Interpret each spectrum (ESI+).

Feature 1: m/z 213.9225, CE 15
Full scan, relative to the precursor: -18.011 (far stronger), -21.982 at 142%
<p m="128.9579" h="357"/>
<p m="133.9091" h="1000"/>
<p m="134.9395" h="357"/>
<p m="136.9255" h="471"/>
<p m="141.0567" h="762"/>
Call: Ion formula probably C5H3Cl3NO2+. Much of the strong signal is not assigned to this ion. tR 14.8 min.

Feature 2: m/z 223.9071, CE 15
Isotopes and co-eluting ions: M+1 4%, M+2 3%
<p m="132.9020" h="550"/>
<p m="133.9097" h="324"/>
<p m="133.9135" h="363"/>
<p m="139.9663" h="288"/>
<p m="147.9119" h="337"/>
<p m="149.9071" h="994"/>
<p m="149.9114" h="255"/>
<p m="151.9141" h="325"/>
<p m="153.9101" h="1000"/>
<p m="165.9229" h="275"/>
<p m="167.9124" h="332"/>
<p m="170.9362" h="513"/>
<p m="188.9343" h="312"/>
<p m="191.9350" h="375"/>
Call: Likely inorganic or metal-containing ion. A better scan would help confirm this. tR 14.5 min.

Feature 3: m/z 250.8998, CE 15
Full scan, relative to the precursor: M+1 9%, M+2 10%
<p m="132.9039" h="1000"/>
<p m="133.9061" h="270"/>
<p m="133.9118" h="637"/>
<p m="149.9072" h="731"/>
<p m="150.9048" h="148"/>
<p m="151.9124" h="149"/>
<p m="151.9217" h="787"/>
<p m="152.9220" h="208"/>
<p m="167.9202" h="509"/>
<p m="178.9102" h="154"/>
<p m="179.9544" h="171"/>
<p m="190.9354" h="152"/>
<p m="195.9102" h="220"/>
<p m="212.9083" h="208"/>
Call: Likely inorganic or metal-containing ion. A better scan would help confirm this. tR 14.8 min.

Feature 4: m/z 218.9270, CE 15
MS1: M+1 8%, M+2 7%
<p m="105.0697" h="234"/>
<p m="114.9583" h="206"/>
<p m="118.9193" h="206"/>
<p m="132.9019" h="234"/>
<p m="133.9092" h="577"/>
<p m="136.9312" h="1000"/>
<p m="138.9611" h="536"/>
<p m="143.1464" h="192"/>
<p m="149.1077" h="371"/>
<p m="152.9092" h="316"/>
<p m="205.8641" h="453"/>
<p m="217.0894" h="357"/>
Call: Mass differences fit HPO3 to 138.9611. tR 14.9 min.

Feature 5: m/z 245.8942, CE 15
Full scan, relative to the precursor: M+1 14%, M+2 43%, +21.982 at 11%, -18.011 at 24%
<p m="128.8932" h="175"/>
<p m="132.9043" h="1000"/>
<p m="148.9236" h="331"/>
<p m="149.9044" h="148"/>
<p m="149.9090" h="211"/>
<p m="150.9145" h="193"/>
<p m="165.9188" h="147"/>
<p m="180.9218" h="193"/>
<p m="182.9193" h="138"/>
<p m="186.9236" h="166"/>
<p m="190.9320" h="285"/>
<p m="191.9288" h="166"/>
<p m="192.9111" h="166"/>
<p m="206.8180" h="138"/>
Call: Likely inorganic or metal-containing ion. A better scan would help confirm this. tR 14.8 min.

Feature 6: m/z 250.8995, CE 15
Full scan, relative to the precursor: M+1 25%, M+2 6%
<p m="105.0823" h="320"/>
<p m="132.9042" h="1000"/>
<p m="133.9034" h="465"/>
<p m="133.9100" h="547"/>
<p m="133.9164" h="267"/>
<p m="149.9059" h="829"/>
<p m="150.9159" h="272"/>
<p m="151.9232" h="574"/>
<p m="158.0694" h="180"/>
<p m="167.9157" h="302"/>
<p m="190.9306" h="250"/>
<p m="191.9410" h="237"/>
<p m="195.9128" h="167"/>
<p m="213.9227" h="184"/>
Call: Likely inorganic or metal-containing ion. A better scan would help confirm this. tR 14.5 min.

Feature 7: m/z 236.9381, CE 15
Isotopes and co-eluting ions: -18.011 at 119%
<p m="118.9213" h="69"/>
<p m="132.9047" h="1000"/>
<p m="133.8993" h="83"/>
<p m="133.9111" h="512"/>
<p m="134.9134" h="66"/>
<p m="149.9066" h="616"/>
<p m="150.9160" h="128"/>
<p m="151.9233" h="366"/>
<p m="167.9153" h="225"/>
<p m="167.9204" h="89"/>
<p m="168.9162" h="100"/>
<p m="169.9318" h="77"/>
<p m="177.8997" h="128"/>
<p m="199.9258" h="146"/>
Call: Likely inorganic or metal-containing ion. tR 14.6 min.

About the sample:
Instrument: Waters SYNAPT G2-S
